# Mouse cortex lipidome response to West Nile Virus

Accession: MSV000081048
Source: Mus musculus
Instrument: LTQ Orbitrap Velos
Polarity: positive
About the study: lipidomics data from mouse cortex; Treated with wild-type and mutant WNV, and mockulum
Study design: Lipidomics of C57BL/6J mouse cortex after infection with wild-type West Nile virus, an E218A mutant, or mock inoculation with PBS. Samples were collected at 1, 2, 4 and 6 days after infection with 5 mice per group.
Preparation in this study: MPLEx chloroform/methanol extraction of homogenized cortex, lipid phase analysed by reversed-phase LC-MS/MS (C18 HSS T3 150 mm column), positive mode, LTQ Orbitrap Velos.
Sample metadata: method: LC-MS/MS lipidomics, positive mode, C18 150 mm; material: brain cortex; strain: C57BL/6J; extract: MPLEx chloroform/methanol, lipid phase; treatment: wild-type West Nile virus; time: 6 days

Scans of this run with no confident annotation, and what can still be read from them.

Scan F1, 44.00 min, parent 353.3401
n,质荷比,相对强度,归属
1,353.340,100,C23H45O2+ (precursor)
2,299.294,82,C19H39O2+ loss of C4H6
3,95.085,14,C7H11+
4,109.101,11,C8H13+
5,97.101,10,C7H13+
6,281.283,9,C19H37O+ loss of C4H8O
7,123.117,8,C9H15+
8,111.117,7,C8H15+
9,137.132,4,C10H17+
10,103.075,3,C5H11O2+
11,139.111,3,
12,135.117,3,
13,279.268,3,
14,149.132,3,
Assignment: Best ion formula, uncertain: C23H45O2+.

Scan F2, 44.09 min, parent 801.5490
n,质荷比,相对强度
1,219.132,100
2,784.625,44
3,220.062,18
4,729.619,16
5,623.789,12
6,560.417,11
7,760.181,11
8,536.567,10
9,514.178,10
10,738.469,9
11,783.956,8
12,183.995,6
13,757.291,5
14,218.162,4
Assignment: Best ion formula, uncertain: C48H73N4O6+. Another ion of the same compound would help confirm this.

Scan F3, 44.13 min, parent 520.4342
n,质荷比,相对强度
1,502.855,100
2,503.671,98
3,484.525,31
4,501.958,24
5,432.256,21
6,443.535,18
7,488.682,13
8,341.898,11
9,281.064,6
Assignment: Best ion formula, uncertain: C32H58NO4+. This scan alone may not settle the call. Much of the strong signal is not assigned to this ion.

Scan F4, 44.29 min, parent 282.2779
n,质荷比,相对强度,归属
1,282.279,100,C18H36NO+ (precursor)
2,247.242,38,C18H31+ loss of H2O + NH3
3,265.252,32,C18H33O+ loss of NH3
4,97.101,16,C7H13+
5,135.117,14,C10H15+
6,114.091,13,C6H12NO+
7,149.132,12,C11H17+
8,111.117,11,C8H15+
9,95.086,11,C7H11+
10,128.107,10,C7H14NO+
11,121.101,9,C9H13+
12,109.101,9,C8H13+
13,100.076,8,C5H10NO+
14,163.148,8,
Assignment: Tentatively the lipid FA 18:1 amide (C18H35NO, [M+H]+).

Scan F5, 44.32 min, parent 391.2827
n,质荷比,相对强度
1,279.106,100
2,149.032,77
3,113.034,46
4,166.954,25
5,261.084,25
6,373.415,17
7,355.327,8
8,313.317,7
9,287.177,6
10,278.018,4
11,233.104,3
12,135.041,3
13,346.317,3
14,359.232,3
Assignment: Best ion formula, uncertain: C24H39O4+. This scan alone may not settle the call. Much of the strong signal is not assigned to this ion.

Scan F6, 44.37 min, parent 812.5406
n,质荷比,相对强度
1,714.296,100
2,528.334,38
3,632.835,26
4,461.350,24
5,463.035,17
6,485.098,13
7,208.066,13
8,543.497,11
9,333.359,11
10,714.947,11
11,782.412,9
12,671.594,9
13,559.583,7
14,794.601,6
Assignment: Best ion formula, uncertain: C44H79NO10P+. This scan alone may not settle the call.

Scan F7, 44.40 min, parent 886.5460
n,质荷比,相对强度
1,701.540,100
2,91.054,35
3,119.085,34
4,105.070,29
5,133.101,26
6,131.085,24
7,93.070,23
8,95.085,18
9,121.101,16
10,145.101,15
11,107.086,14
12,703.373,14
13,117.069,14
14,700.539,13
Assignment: Low-mass fragments fit 145.101 C11H13+, 133.101 C10H13+, 131.085 C10H11+, 121.101 C9H13+, 119.085 C9H11+, 117.069 C9H9+, 107.086 C8H11+, 105.070 C8H9+, 95.085 C7H11+, 93.070 C7H9+, 91.054 C7H7+. Commonly read as 91.054 (benzyl or tropylium), though other structures fit. Formula: undetermined. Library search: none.

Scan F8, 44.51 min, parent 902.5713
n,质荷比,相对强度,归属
1,286.962,100,
2,815.558,74,
3,717.597,74,C45H82O4P+
4,884.843,20,
5,804.554,18,C46H79NO8P+ loss of CH6O5
6,814.919,15,
7,844.580,12,
8,639.574,11,C46H73N+•
9,647.380,10,C32H58NO10P+•
10,730.481,10,
11,718.443,9,
12,885.694,6,
13,817.487,6,C42H74O13P+ loss of C5H11N
14,816.584,6,
Assignment: Best ion formula, uncertain: C47H85NO13P+. Class: Glycerophospholipids. Another ion of the same compound would help confirm this.

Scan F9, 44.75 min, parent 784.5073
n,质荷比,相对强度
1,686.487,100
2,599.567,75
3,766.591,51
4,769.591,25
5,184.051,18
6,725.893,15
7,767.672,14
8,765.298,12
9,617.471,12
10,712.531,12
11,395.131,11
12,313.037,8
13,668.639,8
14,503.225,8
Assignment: Tentatively the lipid PS 34:1 (C40H76NO10P, [M+Na]+).

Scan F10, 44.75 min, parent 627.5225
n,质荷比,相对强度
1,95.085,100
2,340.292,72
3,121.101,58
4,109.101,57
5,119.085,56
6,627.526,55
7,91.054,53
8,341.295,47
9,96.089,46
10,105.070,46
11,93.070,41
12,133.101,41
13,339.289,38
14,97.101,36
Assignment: Low-mass fragments fit 133.101 C10H13+, 121.101 C9H13+, 119.085 C9H11+, 109.101 C8H13+, 105.070 C8H9+, 97.101 C7H13+, 95.085 C7H11+, 93.070 C7H9+, 91.054 C7H7+. Commonly read as 91.054 (benzyl or tropylium), though other structures fit. Formula: undetermined. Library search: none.

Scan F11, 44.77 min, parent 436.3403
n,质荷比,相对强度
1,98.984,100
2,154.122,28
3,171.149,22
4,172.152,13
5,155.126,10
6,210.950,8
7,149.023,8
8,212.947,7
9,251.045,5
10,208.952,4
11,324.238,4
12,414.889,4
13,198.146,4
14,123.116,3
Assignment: Best ion formula, uncertain: C26H46NO4+. This scan alone may not settle the call. Much of the strong signal is not assigned to this ion.

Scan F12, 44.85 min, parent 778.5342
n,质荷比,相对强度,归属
1,184.032,100,
2,760.627,39,
3,680.520,25,
4,637.530,25,C39H74O4P+
5,498.099,22,
6,237.079,7,
Assignment: Tentatively the lipid PC 36:6 (C44H76NO8P, [M+H]+).

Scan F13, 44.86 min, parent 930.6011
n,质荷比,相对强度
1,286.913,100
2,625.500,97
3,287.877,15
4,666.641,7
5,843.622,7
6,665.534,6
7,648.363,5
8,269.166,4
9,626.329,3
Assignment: Best ion formula, uncertain: C49H89NO13P+. This scan alone may not settle the call.

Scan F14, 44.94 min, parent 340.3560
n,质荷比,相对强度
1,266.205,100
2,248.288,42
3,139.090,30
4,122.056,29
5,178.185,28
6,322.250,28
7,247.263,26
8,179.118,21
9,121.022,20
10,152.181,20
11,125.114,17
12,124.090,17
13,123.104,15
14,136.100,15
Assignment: Best ion formula, uncertain: C22H46NO+. This scan alone may not settle the call. Much of the strong signal is not assigned to this ion.

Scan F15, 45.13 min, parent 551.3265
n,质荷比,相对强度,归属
1,439.203,100,C26H32O4P+
2,383.140,30,C22H24O4P+
3,495.266,14,C30H40O4P+ loss of C4H8
4,327.078,4,
Assignment: [M+H]+ of C34H47O4P; best candidate, uncertain: bis(2,4-ditert-butylphenyl) phenyl phosphate, CC(C)(C)c1ccc(OP(=O)(Oc2ccccc2)Oc2ccc(C(C)(C)C)cc2C(C)(C)C)c(C(C)(C)C)c1. Class: Organic phosphoric acids and derivatives.
Ranked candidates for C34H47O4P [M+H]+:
- bis(2,4-ditert-butylphenyl) phenyl phosphate, CC(C)(C)c1ccc(OP(=O)(Oc2ccccc2)Oc2ccc(C(C)(C)C)cc2C(C)(C)C)c(C(C)(C)C)c1: 55%
- something else: 45%

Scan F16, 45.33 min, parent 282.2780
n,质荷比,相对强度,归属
1,282.279,100,C18H36NO+ (precursor)
2,247.242,36,C18H31+ loss of H2O + NH3
3,265.252,33,C18H33O+ loss of NH3
4,97.101,15,C7H13+
5,135.117,13,C10H15+
6,114.091,13,C6H12NO+
7,149.132,13,C11H17+
8,111.117,11,C8H15+
9,95.085,11,C7H11+
10,128.107,10,C7H14NO+
11,109.101,9,C8H13+
12,121.101,9,C9H13+
13,163.148,8,
14,100.076,7,C5H10NO+
Assignment: Tentatively the lipid FA 18:1 amide (C18H35NO, [M+H]+).

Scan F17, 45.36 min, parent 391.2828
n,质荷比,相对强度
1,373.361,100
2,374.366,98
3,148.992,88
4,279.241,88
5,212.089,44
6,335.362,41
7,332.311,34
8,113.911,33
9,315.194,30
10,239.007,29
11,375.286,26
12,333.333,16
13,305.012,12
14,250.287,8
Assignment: Best ion formula, uncertain: C24H39O4+. This scan alone may not settle the call. Much of the strong signal is not assigned to this ion.

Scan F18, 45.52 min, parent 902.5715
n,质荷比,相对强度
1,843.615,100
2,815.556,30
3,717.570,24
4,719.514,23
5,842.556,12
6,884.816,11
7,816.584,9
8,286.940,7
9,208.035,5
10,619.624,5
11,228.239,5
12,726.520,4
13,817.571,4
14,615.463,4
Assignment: Best ion formula, uncertain: C47H85NO13P+. This scan alone may not settle the call. Much of the strong signal is not assigned to this ion.

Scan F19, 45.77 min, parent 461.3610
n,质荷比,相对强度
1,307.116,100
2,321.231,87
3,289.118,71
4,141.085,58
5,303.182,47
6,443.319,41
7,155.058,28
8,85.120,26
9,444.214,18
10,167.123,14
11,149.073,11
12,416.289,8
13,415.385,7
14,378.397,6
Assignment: Best ion formula, uncertain: C29H49O4+. This scan alone may not settle the call. Much of the strong signal is not assigned to this ion.

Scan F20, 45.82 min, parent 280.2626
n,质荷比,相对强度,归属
1,280.263,100,C18H34NO+ (precursor)
2,263.237,85,C18H31O+ loss of NH3
3,245.226,60,C18H29+ loss of H2O + NH3
4,109.101,16,C8H13+
5,95.086,14,C7H11+
6,123.117,11,C9H15+
7,165.164,10,C12H21+
8,149.132,9,C11H17+
9,128.107,9,C7H14NO+
10,163.148,9,C12H19+
11,114.091,9,C6H12NO+
12,135.117,9,C10H15+
13,179.179,8,C13H23+
14,151.148,8,C11H19+
Assignment: Likely the lipid FA 18:2 amide (C18H33NO, [M+H]+).

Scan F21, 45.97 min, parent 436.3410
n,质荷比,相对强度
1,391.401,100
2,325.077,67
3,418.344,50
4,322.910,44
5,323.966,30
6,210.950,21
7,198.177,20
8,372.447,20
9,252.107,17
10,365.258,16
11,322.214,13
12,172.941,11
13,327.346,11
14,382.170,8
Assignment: Best ion formula, uncertain: C26H46NO4+. This scan alone may not settle the call. Much of the strong signal is not assigned to this ion.

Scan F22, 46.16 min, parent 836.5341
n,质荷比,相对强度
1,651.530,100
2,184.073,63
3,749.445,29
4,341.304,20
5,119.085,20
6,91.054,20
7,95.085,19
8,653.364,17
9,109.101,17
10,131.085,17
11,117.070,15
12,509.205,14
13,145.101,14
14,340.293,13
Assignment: Low-mass fragments fit 145.101 C11H13+, 131.085 C10H11+, 119.085 C9H11+, 117.070 C9H9+, 109.101 C8H13+, 95.085 C7H11+, 91.054 C7H7+. Commonly read as 91.054 (benzyl or tropylium), though other structures fit. Formula: undetermined. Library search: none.

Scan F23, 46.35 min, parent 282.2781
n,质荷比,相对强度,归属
1,282.279,100,C18H36NO+ (precursor)
2,247.242,39,C18H31+ loss of H2O + NH3
3,265.252,34,C18H33O+ loss of NH3
4,97.101,16,C7H13+
5,135.117,13,C10H15+
6,114.091,12,C6H12NO+
7,149.132,12,C11H17+
8,95.085,12,C7H11+
9,111.117,10,C8H15+
10,128.107,10,C7H14NO+
11,109.101,9,C8H13+
12,121.101,8,C9H13+
13,100.076,7,C5H10NO+
14,163.148,7,
Assignment: Tentatively the lipid FA 18:1 amide (C18H35NO, [M+H]+).

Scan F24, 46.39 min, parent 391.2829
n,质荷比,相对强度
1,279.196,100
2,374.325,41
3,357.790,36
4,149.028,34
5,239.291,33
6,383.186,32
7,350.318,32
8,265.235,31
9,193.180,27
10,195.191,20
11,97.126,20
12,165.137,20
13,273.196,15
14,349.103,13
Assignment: Best ion formula, uncertain: C24H39O4+. Much of the strong signal is not assigned to this ion.

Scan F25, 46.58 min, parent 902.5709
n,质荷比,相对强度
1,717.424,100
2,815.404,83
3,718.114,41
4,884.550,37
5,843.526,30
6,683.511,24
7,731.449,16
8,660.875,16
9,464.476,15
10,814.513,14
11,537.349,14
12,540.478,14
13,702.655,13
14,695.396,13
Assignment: Best ion formula, uncertain: C47H85NO13P+. Another ion of the same compound would help confirm this.

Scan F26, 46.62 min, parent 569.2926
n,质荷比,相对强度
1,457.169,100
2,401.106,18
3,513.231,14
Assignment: Precursor loses C4H8 to 513.231. Formula candidates: C29H45O11+ 0.59. If right, neutral C29H44O11, [M+H]+. Under C29H45O11+: fragment formulas: 513.231 C25H37O11+, 457.169 C21H29O11+, 401.106 C17H21O11+. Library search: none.

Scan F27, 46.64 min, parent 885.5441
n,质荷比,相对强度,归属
1,625.518,100,
2,700.651,55,
3,341.226,22,C26H29+
4,885.539,9,C47H82O13P+ (precursor)
5,282.992,6,
6,643.546,5,C45H71O2+
7,285.181,4,
8,699.616,4,
9,624.634,3,
10,267.244,3,
Assignment: Likely the lipid PI 38:5 (C47H81O13P, [M+H]+).

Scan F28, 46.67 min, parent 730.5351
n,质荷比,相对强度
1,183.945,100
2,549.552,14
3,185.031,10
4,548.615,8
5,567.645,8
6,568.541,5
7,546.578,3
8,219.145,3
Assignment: Best ion formula, uncertain: C40H77NO8P+. This scan alone may not settle the call. Much of the strong signal is not assigned to this ion.

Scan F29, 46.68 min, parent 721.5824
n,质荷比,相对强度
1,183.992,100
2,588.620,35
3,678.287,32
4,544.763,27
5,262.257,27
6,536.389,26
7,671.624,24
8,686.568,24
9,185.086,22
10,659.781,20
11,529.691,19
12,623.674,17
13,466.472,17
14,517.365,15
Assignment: Best ion formula, uncertain: C39H82N2O7P+. This scan alone may not settle the call.
